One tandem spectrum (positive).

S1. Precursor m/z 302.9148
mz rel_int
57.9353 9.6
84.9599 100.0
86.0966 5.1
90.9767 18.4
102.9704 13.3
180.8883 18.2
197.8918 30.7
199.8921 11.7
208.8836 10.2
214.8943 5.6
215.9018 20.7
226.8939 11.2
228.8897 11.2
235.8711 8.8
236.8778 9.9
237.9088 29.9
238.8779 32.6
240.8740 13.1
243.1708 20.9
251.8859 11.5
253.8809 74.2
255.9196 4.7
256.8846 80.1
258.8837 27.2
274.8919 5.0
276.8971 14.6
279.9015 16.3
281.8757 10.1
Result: Likely inorganic or metal-containing ion. Confidence 0.80. tR 7.9 min.

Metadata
Organism: Mus musculus
Acquired on: Q-Exactive
Preparation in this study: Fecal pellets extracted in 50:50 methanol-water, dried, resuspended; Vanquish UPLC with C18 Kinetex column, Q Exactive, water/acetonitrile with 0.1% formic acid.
Material: feces
Data set: assorted dataset
Keywords: hypoxia atherosclerosis sleep apnea
